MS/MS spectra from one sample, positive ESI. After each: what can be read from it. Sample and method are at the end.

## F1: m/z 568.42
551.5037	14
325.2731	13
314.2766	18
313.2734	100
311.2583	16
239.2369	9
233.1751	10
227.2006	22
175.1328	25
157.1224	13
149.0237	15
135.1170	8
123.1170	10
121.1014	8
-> By mass alone: 135.1170 C10H15+, 123.1170 C9H15+, 121.1014 C9H13+. Retention time: 3793 s.

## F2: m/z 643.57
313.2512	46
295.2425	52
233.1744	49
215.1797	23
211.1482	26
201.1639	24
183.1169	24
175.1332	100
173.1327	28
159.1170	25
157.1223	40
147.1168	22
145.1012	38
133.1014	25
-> By mass alone: 173.1327 C13H17+, 159.1170 C12H15+. Retention time: 3793 s.

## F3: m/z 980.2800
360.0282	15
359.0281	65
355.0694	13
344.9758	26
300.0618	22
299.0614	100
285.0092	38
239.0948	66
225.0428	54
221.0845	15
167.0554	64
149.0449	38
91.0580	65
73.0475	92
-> Likely siloxane background ion. Estimated probability 0.95. Retention time: 3795 s.

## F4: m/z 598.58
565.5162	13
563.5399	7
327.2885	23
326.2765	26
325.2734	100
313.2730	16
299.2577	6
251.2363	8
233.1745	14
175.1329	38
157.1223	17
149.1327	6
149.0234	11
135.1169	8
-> By mass alone: 149.1327 C11H17+, 135.1169 C10H15+. Retention time: 3795 s.

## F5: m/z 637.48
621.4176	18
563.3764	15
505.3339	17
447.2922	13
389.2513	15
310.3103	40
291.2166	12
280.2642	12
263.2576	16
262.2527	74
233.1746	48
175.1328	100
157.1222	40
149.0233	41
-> No confident match or formula. Retention time: 3795 s.

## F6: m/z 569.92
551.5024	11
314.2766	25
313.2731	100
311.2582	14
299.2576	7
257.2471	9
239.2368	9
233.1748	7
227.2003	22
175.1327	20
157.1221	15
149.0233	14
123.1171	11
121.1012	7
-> By mass alone: 123.1171 C9H15+, 121.1012 C9H13+. Retention time: 3796 s.

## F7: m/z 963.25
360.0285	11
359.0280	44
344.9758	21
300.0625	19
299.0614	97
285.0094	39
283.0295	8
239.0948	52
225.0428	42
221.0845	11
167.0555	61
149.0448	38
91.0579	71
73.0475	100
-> Likely siloxane background ion. Estimated probability 0.95. Retention time: 3796 s.

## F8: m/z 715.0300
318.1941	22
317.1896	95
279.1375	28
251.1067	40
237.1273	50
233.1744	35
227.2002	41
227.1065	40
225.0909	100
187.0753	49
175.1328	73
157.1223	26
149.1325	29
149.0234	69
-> By mass alone: 149.1325 C11H17+. Retention time: 3796 s.

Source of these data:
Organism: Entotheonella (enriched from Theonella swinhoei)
Mass spectrometer: Q Exactive
Title: Theonella swinhoei (yellow chemotype) and Entotheonella enriched cell fractions
Repository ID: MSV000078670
